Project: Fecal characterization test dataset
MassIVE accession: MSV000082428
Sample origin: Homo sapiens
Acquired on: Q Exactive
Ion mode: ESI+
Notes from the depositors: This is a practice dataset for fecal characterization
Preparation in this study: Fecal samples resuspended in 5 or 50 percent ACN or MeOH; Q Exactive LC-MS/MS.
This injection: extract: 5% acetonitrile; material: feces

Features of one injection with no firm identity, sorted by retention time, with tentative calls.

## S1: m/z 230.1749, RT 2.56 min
55.0537 : 11 [C4H7+]
70.0643 : 24 [C4H8N+]
83.0480 : 7
95.0842 : 8
100.0744 : 48
101.0584 : 29
112.0755 : 4 [C6H10NO+]
130.1226 : 30 [C7H16NO+]
155.1179 : 18
168.1382 : 12 [C10H18NO+ (loss of C2H6O2)]
186.1487 : 10 [C10H20NO2+ (loss of C2H4O)]
194.1537 : 5 [C12H20NO+ (loss of 2 H2O)]
212.1642 : 100 [C12H22NO2+ (loss of H2O)]
230.1750 : 70 [C12H24NO3+ precursor]
Tentative composition C12H24NO3+. The call may need more than this one scan.

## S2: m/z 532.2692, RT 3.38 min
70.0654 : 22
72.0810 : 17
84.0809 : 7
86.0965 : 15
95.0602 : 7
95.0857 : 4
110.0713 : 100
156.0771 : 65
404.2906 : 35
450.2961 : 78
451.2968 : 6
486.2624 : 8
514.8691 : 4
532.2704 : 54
Candidate ion formulas, none certain: C24H42N3O8S+, score 0.12. Low-mass fragments fit 110.0713 C5H8N3+, 95.0602 C5H7N2+, 86.0965 C5H12N+, 84.0809 C5H10N+, 72.0810 C4H10N+, 70.0654 C4H8N+.

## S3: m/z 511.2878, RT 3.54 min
70.0655 : 9 [C4H8N+]
80.0548 : 6
86.0965 : 23 [C5H12N+]
87.0440 : 7 [C4H7O2+]
89.0598 : 91
130.0650 : 43 [C9H8N+]
133.0862 : 49
142.0629 : 10 [C8H9NNa+]
146.0601 : 10 [C9H8NO+]
177.1125 : 18
301.1521 : 29 [C15H22N2NaO3+]
368.2307 : 7 [C20H31N3NaO2+]
414.2374 : 39
511.2885 : 100 [C26H40N4NaO5+ precursor]
C26H40N4NaO5+; most likely C26H40N4O5 as [M+Na]+. No structure assigned. Likely class: Polypeptides. A better scan would help confirm this.

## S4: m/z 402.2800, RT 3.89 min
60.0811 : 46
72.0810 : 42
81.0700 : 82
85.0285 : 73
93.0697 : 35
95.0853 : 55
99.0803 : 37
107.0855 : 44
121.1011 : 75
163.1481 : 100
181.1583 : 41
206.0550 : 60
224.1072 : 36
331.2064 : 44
Candidate ion formulas, none certain: C28H36NO+, score 0.11. Low-mass fragments fit 163.1481 C12H19+, 121.1011 C9H13+, 107.0855 C8H11+, 99.0803 C6H11O+, 95.0853 C7H11+, 93.0697 C7H9+, 85.0285 C4H5O2+, 81.0700 C6H9+, 72.0810 C4H10N+, 60.0811 C3H10N+.

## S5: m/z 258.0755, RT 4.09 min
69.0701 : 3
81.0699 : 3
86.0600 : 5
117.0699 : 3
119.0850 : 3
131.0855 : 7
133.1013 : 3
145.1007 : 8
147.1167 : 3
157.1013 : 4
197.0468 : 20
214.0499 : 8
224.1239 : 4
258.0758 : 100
C14H12NO4+; most likely C14H11NO4 as [M+H]+. No structure assigned.

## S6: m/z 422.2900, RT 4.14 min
81.0699 : 12 [C6H9+]
95.0855 : 18 [C7H11+]
107.0854 : 10 [C8H11+]
109.1010 : 12 [C8H13+]
119.0854 : 10 [C9H11+]
145.1010 : 12 [C11H13+]
147.1167 : 12 [C11H15+]
159.1167 : 9 [C12H15+]
209.1325 : 13 [C16H17+]
333.2204 : 14 [C24H29O+ (loss of H11NO4)]
351.2318 : 34 [C24H31O2+ (loss of H9NO3)]
369.2420 : 100 [C24H33O3+ (loss of 2 H2O + NH3)]
370.2458 : 11
387.2514 : 20 [C24H35O4+ (loss of H2O + NH3)]
[M+NH4]+ of C24H36O5; a weak lead is 3a-7,12-diketo-cholanic-acid, CC(CCC(=O)O)C1CCC2C3C(=O)CC4CC(O)CCC4(C)C3CC(=O)C12C or something close to it. Likely class: Steroids and steroid derivatives.
Structure candidates for C24H36O5 [M+NH4]+, most likely first: 33% 3a-7,12-diketo-cholanic-acid, CC(CCC(=O)O)C1CCC2C3C(=O)CC4CC(O)CCC4(C)C3CC(=O)C12C; 5% 3alpha-Hydroxy-1,7-dioxo-5beta-cholan-24-oic Acid, CC(CCC(=O)O)C1CCC2C3C(=O)CC4CC(O)CC(=O)C4(C)C3CCC12C; 3% CC(CCC(=O)O)C1CCC2C3CC(=O)C4CC(=O)CCC4(C)C3CC(O)C12C; 59% other

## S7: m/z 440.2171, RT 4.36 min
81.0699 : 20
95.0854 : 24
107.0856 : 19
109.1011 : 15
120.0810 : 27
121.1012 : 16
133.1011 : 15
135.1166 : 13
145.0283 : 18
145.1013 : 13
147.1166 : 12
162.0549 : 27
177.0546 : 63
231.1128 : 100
Candidate ion formulas, none certain: C24H30N3O5+, score 0.74. The first would be C24H29N3O5 as [M+H]+. Assuming C24H30N3O5+: fragment formulas: 231.1128 C13H15N2O2+, 177.0546 C10H9O3+, 162.0549 C9H8NO2+, 147.1166 C11H15+, 145.1013 C11H13+, 145.0283 C9H5O2+, 135.1166 C10H15+, 133.1011 C10H13+, 121.1012 C9H13+, 120.0810 C8H10N+, 109.1011 C8H13+, 107.0856 C8H11+, 95.0854 C7H11+, 81.0699 C6H9+.

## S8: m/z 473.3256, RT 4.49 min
81.0700 : 10 [C6H9+]
95.0855 : 10 [C7H11+]
107.0856 : 13 [C8H11+]
109.1012 : 20 [C8H13+]
121.1012 : 13 [C9H13+]
133.1011 : 12 [C10H13+]
145.1009 : 11 [C11H13+]
147.1165 : 10 [C11H15+]
159.1170 : 16 [C12H15+]
171.1165 : 10 [C13H15+]
287.1422 : 18
431.2766 : 100 [C24H40NaO5+ (loss of C3H6)]
432.2792 : 48
473.3270 : 16 [C27H46NaO5+ precursor]
Tentative composition C27H46NaO5+.
Structure candidates for C27H46O5 [M+Na]+, most likely first: 30% CC(C)OC(=O)CCC(C)C1CCC2C3C(O)C(O)C4CC(O)CCC4(C)C3CCC12C; 4% CCCOC(=O)CCC(C)C1CCC2C3C(O)CC4CC(O)CCC4(C)C3CC(O)C12C; 3% CC(C)OC1CC2CC(O)CCC2(C)C2CC(O)C3(C)C(C(C)CCC(=O)O)CCC3C12; 3% CC(C)OC(=O)CCC(C)C1CCC2C3C(O)CC4CC(O)CCC4(C)C3CC(O)C12C; 60% other

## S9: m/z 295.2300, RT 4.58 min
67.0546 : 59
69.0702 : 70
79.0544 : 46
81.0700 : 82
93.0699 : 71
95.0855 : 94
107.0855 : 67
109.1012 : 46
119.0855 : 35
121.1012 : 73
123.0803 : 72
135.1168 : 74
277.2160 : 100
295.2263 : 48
Low-mass fragments fit 95.0855 C7H11+, 93.0699 C7H9+, 81.0700 C6H9+, 79.0544 C6H7+, 69.0702 C5H9+, 67.0546 C5H7+.

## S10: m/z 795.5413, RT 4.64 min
227.1423 : 12 [C16H19O+]
235.1475 : 9 [C18H19+]
245.1544 : 10 [C16H21O2+]
246.1361 : 8
253.1591 : 13 [C18H21O+]
271.1691 : 30 [C18H23O2+]
317.2259 : 8 [C24H29+]
335.2368 : 38 [C24H31O+]
353.2478 : 100 [C24H33O2+]
371.2582 : 36 [C24H35O3+]
389.2689 : 15 [C24H37O4+]
722.4684 : 9
757.5553 : 8
Tentative composition C48H75O9+. This ion alone may not settle the call.

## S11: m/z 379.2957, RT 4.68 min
67.0545 : 16 [C5H7+]
70.0654 : 33 [C4H8N+]
72.0811 : 37 [C4H10N+]
81.0701 : 25 [C6H9+]
95.0855 : 13 [C7H11+]
107.0856 : 12 [C8H11+]
109.1013 : 16 [C8H13+]
147.0807 : 12 [C10H11O+]
147.1172 : 11 [C11H15+]
290.2108 : 10 [C18H28NO2+ (loss of C4H11NO)]
344.2585 : 34 [C22H34NO2+ (loss of H2O + NH3)]
361.2852 : 100 [C22H37N2O2+ (loss of H2O)]
362.2866 : 10
379.2970 : 40 [C22H39N2O3+ precursor]
Tentative composition C22H39N2O3+.

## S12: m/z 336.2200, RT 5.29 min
69.0699 : 10 [C5H9+]
79.0540 : 7 [C6H7+]
81.0333 : 10 [C5H5O+]
81.0700 : 14 [C6H9+]
83.0855 : 7 [C6H11+]
93.0697 : 9 [C7H9+]
95.0852 : 11 [C7H11+]
107.0851 : 9 [C8H11+]
121.0643 : 15 [C8H9O+]
151.1112 : 12 [C10H15O+]
159.1162 : 8 [C12H15+]
317.2083 : 8
318.2401 : 10
336.2206 : 100 [C16H34NO4S+ precursor]
Tentative composition C16H34NO4S+. The call may need more than this one scan.
Structure candidates for C16H33NO4S [M+H]+, most likely first: 22% N-tetradecanoyl-taurine, CCCCCCCCCCCCCC(=O)NCCS(=O)(=O)O; 78% other

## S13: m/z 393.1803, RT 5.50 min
81.0700 : 10 [C6H9+]
95.0855 : 12 [C7H11+]
119.0850 : 5 [C9H11+]
145.1009 : 6 [C11H13+]
197.0447 : 5
199.1479 : 6 [C15H19+]
242.1413 : 13 [C15H18N2O+•]
243.1486 : 46 [C15H19N2O+]
299.1389 : 26 [C17H19N2O3+ (loss of C6H6O)]
320.1520 : 10 [C20H20N2O2+•]
333.1709 : 11 [C22H23NO2+•]
351.1845 : 11
369.1951 : 5
393.1808 : 100 [C23H25N2O4+ precursor]
Tentative composition C23H25N2O4+.

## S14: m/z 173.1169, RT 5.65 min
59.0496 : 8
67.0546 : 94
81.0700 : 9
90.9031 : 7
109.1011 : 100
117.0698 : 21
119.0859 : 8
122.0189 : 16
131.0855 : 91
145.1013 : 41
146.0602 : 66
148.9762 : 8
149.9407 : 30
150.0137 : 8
C9H17O3+; most likely C9H16O3 as [M+H]+. No structure assigned.

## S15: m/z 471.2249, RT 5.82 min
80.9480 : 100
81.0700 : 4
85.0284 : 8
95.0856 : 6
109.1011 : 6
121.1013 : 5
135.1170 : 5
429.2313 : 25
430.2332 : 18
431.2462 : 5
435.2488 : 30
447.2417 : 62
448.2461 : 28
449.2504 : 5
Neutral losses: HCl to 435.2488. Low-mass fragments fit 135.1170 C10H15+, 109.1011 C8H13+, 95.0856 C7H11+, 85.0284 C4H5O2+.

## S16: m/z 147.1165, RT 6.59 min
64.9276 : 21
67.0544 : 5 [C5H7+ (loss of C6H8)]
79.0543 : 9 [C6H7+ (loss of C5H8)]
81.0699 : 7 [C6H9+ (loss of C5H6)]
91.0541 : 85 [C7H7+ (loss of C4H8)]
93.0696 : 6 [C7H9+ (loss of C4H6)]
105.0698 : 90 [C8H9+ (loss of C3H6)]
105.9537 : 8
106.0733 : 5
119.0854 : 53 [C9H11+ (loss of C2H4)]
123.9643 : 100
124.0147 : 5
128.0494 : 7
147.1167 : 85 [C11H15+ precursor]
Tentative composition C11H15+.

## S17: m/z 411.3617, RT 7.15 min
81.0699 : 12 [C6H9+]
95.0854 : 29 [C7H11+]
107.0854 : 9 [C8H11+]
109.1010 : 11 [C8H13+]
121.1011 : 24 [C9H13+]
123.1166 : 20 [C9H15+]
135.1170 : 11 [C10H15+]
147.1167 : 9 [C11H15+]
163.1476 : 8 [C12H19+]
177.1635 : 13 [C13H21+]
189.1647 : 9
343.2213 : 100
344.2245 : 10
411.3656 : 9 [C29H47O+ precursor]
Tentative composition C29H47O+.

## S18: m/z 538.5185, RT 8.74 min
60.0447 : 9 [C2H6NO+]
67.0545 : 5 [C5H7+]
81.0698 : 12 [C6H9+]
95.0856 : 11 [C7H11+]
97.1014 : 6 [C7H13+]
203.9778 : 6
266.2872 : 6
282.2786 : 31 [C18H36NO+]
297.9818 : 6
308.2944 : 11 [C20H38NO+]
309.2969 : 7
326.3044 : 10 [C20H40NO2+]
538.5201 : 100 [C34H68NO3+ precursor]
The ion is C34H68NO3+.
Structure candidates for C34H69NO4 [M+H-H2O]+, most likely first: 15% CCCCCCCCCCCCCCCC(O)C(C(=O)CC(O)CCCCCCCCCCCCC)C(N)O; 85% other

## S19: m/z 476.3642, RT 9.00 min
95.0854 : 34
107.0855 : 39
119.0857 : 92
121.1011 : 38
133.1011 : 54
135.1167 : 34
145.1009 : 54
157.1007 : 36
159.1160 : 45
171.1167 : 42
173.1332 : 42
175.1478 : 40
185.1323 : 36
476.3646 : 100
Candidate ion formulas, none certain: C29H51NO2P+, score 0.28. Low-mass fragments fit 171.1167 C13H15+, 157.1007 C12H13+, 145.1009 C11H13+, 135.1167 C10H15+, 133.1011 C10H13+, 121.1011 C9H13+, 119.0857 C9H11+, 107.0855 C8H11+, 95.0854 C7H11+.

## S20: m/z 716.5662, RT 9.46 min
65.8852 : 4
66.9172 : 4
83.0863 : 6 [C6H11+]
89.0452 : 5
236.1523 : 5
252.2678 : 17 [C17H34N+]
264.2684 : 100 [C18H34N+]
383.9998 : 6
518.4948 : 10 [C34H64NO2+]
556.5556 : 6
Probably HexCer 34:1;O3, C40H77NO9, as [M+H]+.

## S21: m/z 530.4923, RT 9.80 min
74.0676 : 1
79.0543 : 1
81.0699 : 2
82.0652 : 2
95.0855 : 1
109.1014 : 2
143.1006 : 1
238.2527 : 12 [C16H32N+]
250.2526 : 100 [C17H32N+]
251.2565 : 3
265.9329 : 1
268.2631 : 10 [C17H34NO+]
397.2952 : 1
516.7949 : 2
C35H64NO2+; most likely C35H65NO3 as [M+H-H2O]+. No structure assigned.

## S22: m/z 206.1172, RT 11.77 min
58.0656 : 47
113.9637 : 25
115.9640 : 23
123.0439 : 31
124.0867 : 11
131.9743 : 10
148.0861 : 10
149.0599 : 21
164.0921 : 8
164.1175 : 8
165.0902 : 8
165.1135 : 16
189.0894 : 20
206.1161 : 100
The ion is C12H16NO2+.
